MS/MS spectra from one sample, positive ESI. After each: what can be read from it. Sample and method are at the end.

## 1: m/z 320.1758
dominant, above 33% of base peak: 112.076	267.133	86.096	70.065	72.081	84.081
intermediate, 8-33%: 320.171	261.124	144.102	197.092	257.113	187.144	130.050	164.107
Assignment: Fragments with one fitting formula: 86.096 C5H12N+, 84.081 C5H10N+, 72.081 C4H10N+, 70.065 C4H8N+. Commonly read as 86.096 (leucine or isoleucine immonium), 84.081 (lysine or pipecolate immonium), 70.065 (proline immonium), though other structures fit. RT 0.5 min.

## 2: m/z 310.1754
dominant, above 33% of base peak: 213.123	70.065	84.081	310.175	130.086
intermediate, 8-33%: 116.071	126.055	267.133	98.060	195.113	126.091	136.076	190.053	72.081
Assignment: [M+H]+ of C15H23N3O4; a weak lead is Pro-Pro-Pro, O=C(O)C1CCCN1C(=O)C1CCCN1C(=O)C1CCCN1 or something close to it. (p = 0.68). RT 0.5 min.
Annotated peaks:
  70.065 C4H8N+
  72.081 C4H10N+
  84.081 C5H10N+
  98.060 C5H8NO+
  116.071 C5H10NO2+
  126.055 C6H8NO2+
  126.091 C7H12NO+
  130.086 C6H12NO2+
  136.076 C8H10NO+
  195.113 C10H15N2O2+
  213.123 C10H17N2O3+ (C5H7NO lost)
  267.133 C13H19N2O4+ (C2H5N lost)
  310.175 precursor
Candidates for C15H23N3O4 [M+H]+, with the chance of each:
  Pro-Pro-Pro, O=C(O)C1CCCN1C(=O)C1CCCN1C(=O)C1CCCN1 (0.68)
  something else (0.32)

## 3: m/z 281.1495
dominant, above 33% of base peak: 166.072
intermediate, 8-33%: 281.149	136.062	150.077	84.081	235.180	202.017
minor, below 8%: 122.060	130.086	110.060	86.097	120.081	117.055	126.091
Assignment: Tentative composition C14H21N2O4+. A better scan would help confirm this. RT 0.5 min.

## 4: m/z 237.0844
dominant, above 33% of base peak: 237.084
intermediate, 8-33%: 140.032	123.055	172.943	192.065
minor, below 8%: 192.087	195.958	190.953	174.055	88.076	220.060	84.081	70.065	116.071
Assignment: Tentative composition C9H14N2NaO4+. (p = 0.53). RT 0.5 min.
Annotated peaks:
  70.065 C4H8N+
  84.081 C5H10N+
  88.076 C4H10NO+
  116.071 C5H10NO2+
  123.055 C6H7N2O+
  140.032 C4H7NNaO3+ (C5H7NO lost)
  237.084 precursor

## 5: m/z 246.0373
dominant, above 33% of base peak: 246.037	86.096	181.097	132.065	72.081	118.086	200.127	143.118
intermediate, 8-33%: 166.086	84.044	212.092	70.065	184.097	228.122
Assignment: The ion is C10H9NNaO5+. Another ion of the same compound would help confirm this. Much of the strong signal is not assigned to this ion. RT 0.5 min.

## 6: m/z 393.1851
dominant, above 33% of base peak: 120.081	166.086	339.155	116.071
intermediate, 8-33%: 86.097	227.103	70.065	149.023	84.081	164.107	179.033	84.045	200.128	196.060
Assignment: Tentative composition C16H29N2O9+. A better scan would help confirm this. (p = 0.70). RT 0.5 min.
Annotated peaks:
  70.065 C4H8N+
  84.045 C4H6NO+
  84.081 C5H10N+
  86.097 C5H12N+
  116.071 C5H10NO2+
  120.081 C8H10N+
  149.023 C8H5O3+
  164.107 C10H14NO+
  166.086 C9H12NO2+
  179.033 C9H7O4+
  196.060 C9H10NO4+
  200.128 C10H18NO3+
  227.103 C10H15N2O4+
  339.155 C16H23N2O6+ (3 H2O lost)

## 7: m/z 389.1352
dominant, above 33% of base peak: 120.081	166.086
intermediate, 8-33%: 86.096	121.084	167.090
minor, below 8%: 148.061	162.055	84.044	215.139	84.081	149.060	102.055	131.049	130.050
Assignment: Fragments with one fitting formula: 120.081 C8H10N+, 86.096 C5H12N+. Commonly read as 120.081 (phenylalanine immonium), though other structures fit. RT 0.5 min.

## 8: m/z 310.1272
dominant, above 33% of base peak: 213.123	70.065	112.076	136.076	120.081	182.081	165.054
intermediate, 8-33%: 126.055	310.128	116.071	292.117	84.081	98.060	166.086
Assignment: Tentative composition C15H20NO6+. (p = 0.78). RT 0.5 min.
Annotated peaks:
  70.065 C4H8N+
  84.081 C5H10N+
  98.060 C5H8NO+
  112.076 C6H10NO+
  116.071 C5H10NO2+
  120.081 C8H10N+
  126.055 C6H8NO2+
  136.076 C8H10NO+
  165.054 C9H9O3+
  166.086 C9H12NO2+
  182.081 C9H12NO3+
  292.117 C15H18NO5+ (H2O lost)
  310.128 precursor

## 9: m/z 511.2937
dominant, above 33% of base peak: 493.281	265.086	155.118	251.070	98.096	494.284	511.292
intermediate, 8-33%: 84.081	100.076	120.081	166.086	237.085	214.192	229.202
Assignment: Ion C28H39N4O5+, likely [M+H]+ of C28H38N4O5; structure open. (p = 0.77). RT 0.5 min.
Annotated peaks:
  84.081 C5H10N+
  98.096 C6H12N+
  100.076 C5H10NO+
  120.081 C8H10N+
  155.118 C8H15N2O+
  166.086 C9H12NO2+
  214.192 C11H24N3O+
  229.202 C11H25N4O+
  251.070 C16H11O3+
  265.086 C17H13O3+
  493.281 C28H37N4O4+ (H2O lost)
  511.292 precursor

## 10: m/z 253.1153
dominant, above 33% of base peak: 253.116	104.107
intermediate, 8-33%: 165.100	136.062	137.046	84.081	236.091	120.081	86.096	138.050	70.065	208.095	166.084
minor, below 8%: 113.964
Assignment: Tentative composition C10H18N2NaO4+. (p = 0.57). RT 0.5 min.
Annotated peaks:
  70.065 C4H8N+
  84.081 C5H10N+
  86.096 C5H12N+
  104.107 C5H14NO+
  120.081 C8H10N+
  165.100 C7H14N2NaO+ (C3H4O3 lost)
  166.084 C7H13NNaO2+ (C3H5NO2 lost)
  208.095 C9H15NNaO3+ (CH3NO lost)
  253.116 precursor
Candidates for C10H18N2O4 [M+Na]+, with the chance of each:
  N,N'-Diacetyl-lysine, CC(=O)NCCCCC(NC(C)=O)C(=O)O (0.15)
  H-LYS(ALOC)-OH, C=CCOC(=O)NCCCCC(N)C(=O)O (0.11)
  something else (0.74)

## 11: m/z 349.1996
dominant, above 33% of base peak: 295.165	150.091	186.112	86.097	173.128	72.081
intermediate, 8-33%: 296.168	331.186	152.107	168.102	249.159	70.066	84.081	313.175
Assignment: Fragments with one fitting formula: 152.107 C9H14NO+, 150.091 C9H12NO+, 86.097 C5H12N+, 84.081 C5H10N+, 72.081 C4H10N+, 70.066 C4H8N+. Commonly read as 86.097 (leucine or isoleucine immonium), though other structures fit. RT 0.5 min.

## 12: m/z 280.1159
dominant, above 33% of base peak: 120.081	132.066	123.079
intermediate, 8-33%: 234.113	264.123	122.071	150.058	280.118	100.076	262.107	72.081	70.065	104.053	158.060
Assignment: Tentative composition C14H18NO5+. (p = 0.72). RT 0.6 min.
Annotated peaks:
  70.065 C4H8N+
  72.081 C4H10N+
  100.076 C5H10NO+
  120.081 C8H10N+
  132.066 C5H10NO3+
  158.060 C10H8NO+
  234.113 C13H16NO3+ (CH2O2 lost)
  262.107 C14H16NO4+ (H2O lost)
  280.118 precursor

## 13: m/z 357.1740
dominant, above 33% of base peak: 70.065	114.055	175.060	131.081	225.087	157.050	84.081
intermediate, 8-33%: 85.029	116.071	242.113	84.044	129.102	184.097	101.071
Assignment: Fragments with one fitting formula: 131.081 C5H11N2O2+, 116.071 C5H10NO2+, 114.055 C5H8NO2+, 101.071 C4H9N2O+, 85.029 C4H5O2+, 84.081 C5H10N+, 84.044 C4H6NO+, 70.065 C4H8N+. Commonly read as 84.081 (lysine or pipecolate immonium), 84.044 (glutamate or glutamine fragment), 70.065 (proline immonium), though other structures fit. RT 0.6 min.

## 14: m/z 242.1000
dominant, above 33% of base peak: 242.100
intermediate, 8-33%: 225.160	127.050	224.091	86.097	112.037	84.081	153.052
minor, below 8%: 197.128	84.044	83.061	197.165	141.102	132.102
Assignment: The ion is C9H17NNaO5+. RT 0.6 min.

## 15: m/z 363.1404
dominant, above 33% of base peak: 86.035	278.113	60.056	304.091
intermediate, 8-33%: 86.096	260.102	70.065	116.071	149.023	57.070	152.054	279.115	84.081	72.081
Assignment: Fragments with one fitting formula: 116.071 C5H10NO2+, 86.096 C5H12N+, 84.081 C5H10N+, 72.081 C4H10N+, 70.065 C4H8N+, 57.070 C4H9+. Commonly read as 86.096 (leucine or isoleucine immonium), 70.065 (proline immonium), though other structures fit. RT 0.6 min.

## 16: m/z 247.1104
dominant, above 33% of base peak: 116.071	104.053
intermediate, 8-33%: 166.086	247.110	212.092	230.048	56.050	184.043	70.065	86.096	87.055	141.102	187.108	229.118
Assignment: Likely Methionylproline, CSCCC(N)C(=O)N1CCCC1C(=O)O or a close isomer (C10H18N2O3S, [M+H]+). Likely class: Carboxylic acids and derivatives. (p = 0.75). RT 0.6 min.
Annotated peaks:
  56.050 C3H6N+
  70.065 C4H8N+
  86.096 C5H12N+
  87.055 C3H7N2O+
  104.053 C4H10NS+
  116.071 C5H10NO2+
  141.102 C7H13N2O+
  166.086 C9H12NO2+ (CH7NOS lost)
  184.043 C8H10NO2S+ (C2H9NO lost)
  187.108 C8H15N2O3+ (C2H4S lost)
  247.110 precursor
Candidates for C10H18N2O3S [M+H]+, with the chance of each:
  Methionylproline, CSCCC(N)C(=O)N1CCCC1C(=O)O (0.75)
  something else (0.25)

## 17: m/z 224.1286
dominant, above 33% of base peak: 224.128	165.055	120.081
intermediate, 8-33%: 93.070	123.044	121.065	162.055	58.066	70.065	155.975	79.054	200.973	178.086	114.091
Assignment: Tentative composition C12H18NO3+. (p = 0.52). RT 0.6 min.
Annotated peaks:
  58.066 C3H8N+
  70.065 C4H8N+
  79.054 C6H7+
  93.070 C7H9+
  114.091 C6H12NO+
  120.081 C8H10N+
  121.065 C8H9O+
  123.044 C7H7O2+
  162.055 C9H8NO2+ (C3H10O lost)
  165.055 C9H9O3+ (C3H9N lost)
  178.086 C10H12NO2+ (C2H6O lost)
  224.128 precursor

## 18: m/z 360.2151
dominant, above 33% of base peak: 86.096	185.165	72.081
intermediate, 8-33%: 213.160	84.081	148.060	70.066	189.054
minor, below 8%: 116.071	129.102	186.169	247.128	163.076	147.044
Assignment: [M+H]+ of C16H29N3O6; a weak lead is Leu-Val-Glu, CC(C)CC(N)C(=O)NC(C(=O)NC(CCC(=O)O)C(=O)O)C(C)C or something close to it. Likely class: Polypeptides. (p = 0.50). RT 0.6 min.
Annotated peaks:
  70.066 C4H8N+
  72.081 C4H10N+
  84.081 C5H10N+
  86.096 C5H12N+
  116.071 C5H10NO2+
  129.102 C6H13N2O+
  147.044 C9H7O2+
  148.060 C5H10NO4+
  163.076 C10H11O2+
  185.165 C10H21N2O+
  189.054 C11H9O3+
  213.160 C11H21N2O2+
  247.128 C10H19N2O5+
Candidates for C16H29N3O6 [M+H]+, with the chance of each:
  Leu-Val-Glu, CC(C)CC(N)C(=O)NC(C(=O)NC(CCC(=O)O)C(=O)O)C(C)C (0.08)
  Val-Leu-Glu, CC(C)CC(NC(=O)C(N)C(C)C)C(=O)NC(CCC(=O)O)C(=O)O (0.06)
  something else (0.86)

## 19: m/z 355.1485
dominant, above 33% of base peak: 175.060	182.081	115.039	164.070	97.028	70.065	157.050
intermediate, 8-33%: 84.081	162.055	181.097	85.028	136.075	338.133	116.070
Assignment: Fragments with one fitting formula: 116.070 C5H10NO2+, 115.039 C5H7O3+, 85.028 C4H5O2+, 84.081 C5H10N+, 70.065 C4H8N+. Commonly read as 84.081 (lysine or pipecolate immonium), 70.065 (proline immonium), though other structures fit. Candidate ion formulas, none certain: C16H23N2O7+ 0.13. RT 0.6 min.

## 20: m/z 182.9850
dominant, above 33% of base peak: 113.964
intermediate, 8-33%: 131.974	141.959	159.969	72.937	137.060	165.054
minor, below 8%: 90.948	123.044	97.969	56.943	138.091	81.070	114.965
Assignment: Reads as inorganic or metal-containing ion. (p = 0.80). RT 0.7 min.

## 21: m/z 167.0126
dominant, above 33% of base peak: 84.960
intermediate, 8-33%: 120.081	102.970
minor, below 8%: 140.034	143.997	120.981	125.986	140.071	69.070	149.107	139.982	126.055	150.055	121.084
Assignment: Probably not a sample metabolite as such: calcium adduct ion, CaC5H7N2O2+. (p = 0.86). RT 0.7 min.

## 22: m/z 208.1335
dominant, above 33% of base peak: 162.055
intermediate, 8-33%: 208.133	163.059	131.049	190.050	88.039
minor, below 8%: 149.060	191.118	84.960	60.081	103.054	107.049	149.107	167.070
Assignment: The ion is C12H18NO2+. A better scan would help confirm this. Much of the strong signal is not assigned to this ion. RT 0.7 min.

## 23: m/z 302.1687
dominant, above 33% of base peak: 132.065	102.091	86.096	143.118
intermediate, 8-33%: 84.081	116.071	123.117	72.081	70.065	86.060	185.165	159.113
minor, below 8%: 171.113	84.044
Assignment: Fragments with one fitting formula: 132.065 C5H10NO3+, 123.117 C9H15+, 116.071 C5H10NO2+, 86.096 C5H12N+, 86.060 C4H8NO+, 84.081 C5H10N+, 84.044 C4H6NO+, 72.081 C4H10N+, 70.065 C4H8N+. Commonly read as 86.096 (leucine or isoleucine immonium), 84.081 (lysine or pipecolate immonium), 70.065 (proline immonium), though other structures fit. RT 0.7 min.

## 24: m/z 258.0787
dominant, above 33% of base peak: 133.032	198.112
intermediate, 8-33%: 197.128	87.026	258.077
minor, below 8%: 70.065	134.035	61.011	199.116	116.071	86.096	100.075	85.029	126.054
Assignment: Tentative composition C11H16NO4S+. This spectrum alone may not be enough to confirm it. (p = 0.65). RT 0.7 min.
Annotated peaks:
  61.011 C2H5S+
  70.065 C4H8N+
  86.096 C5H12N+
  87.026 C4H7S+
  116.071 C5H10NO2+
  133.032 C5H9O2S+
  198.112 C10H16NO3+ (COS lost)
  258.077 precursor

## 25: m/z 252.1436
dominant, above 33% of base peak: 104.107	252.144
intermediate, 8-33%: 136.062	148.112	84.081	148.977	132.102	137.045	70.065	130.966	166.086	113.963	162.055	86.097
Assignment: Fragments with one fitting formula: 148.112 C10H14N+, 132.102 C6H14NO2+, 104.107 C5H14NO+, 86.097 C5H12N+, 84.081 C5H10N+, 70.065 C4H8N+. Commonly read as 104.107 (choline), 84.081 (lysine or pipecolate immonium), though other structures fit. RT 0.7 min.

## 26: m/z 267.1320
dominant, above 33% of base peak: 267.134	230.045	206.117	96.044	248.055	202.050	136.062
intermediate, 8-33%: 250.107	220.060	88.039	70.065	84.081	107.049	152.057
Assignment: Tentative composition C13H19N2O4+. A better scan would help confirm this. RT 0.7 min.

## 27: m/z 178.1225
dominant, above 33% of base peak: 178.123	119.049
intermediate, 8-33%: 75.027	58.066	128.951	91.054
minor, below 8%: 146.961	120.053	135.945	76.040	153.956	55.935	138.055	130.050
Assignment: [M]+ of C11H16NO; a weak lead is trimethyl(phenacyl)azanium, C[N+](C)(C)CC(=O)c1ccccc1 or something close to it. (p = 0.51). RT 0.7 min.
Annotated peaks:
  58.066 C3H8N+
  91.054 C7H7+ (C4H9NO lost)
  119.049 C8H7O+ (C3H9N lost)
  178.123 precursor
Candidates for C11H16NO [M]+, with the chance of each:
  trimethyl(phenacyl)azanium, C[N+](C)(C)CC(=O)c1ccccc1 (0.43)
  something else (0.57)

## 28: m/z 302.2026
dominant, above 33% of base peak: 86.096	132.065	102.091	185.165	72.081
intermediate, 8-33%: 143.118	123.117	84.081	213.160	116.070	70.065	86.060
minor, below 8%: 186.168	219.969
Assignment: Fragments with one fitting formula: 86.096 C5H12N+, 86.060 C4H8NO+, 84.081 C5H10N+, 72.081 C4H10N+, 70.065 C4H8N+. Commonly read as 86.096 (leucine or isoleucine immonium), 84.081 (lysine or pipecolate immonium), though other structures fit. RT 0.7 min.

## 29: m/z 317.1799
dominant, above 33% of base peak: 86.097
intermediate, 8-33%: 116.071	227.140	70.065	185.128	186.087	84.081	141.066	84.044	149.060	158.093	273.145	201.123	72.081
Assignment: Ion C13H25N4O5+, likely [M+H]+ of C13H24N4O5; structure open. A better scan would help confirm this. (p = 0.84). RT 0.7 min.
Annotated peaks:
  70.065 C4H8N+
  72.081 C4H10N+
  84.044 C4H6NO+
  84.081 C5H10N+
  86.097 C5H12N+
  116.071 C5H10NO2+
  141.066 C6H9N2O2+
  149.060 C9H9O2+
  158.093 C6H12N3O2+
  185.128 C9H17N2O2+
  186.087 C7H12N3O3+
  201.123 C9H17N2O3+
  227.140 C11H19N2O3+ (C2H6N2O2 lost)
  273.145 C12H21N2O5+ (CH4N2 lost)

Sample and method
Sample origin: Mus musculus
MS platform: Q Exactive
Strain: C57BL/6N
Material: feces
Method: C18 UHPLC, Q Exactive, positive mode
Project: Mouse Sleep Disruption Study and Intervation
Keywords: Sleep Disruption
Accession: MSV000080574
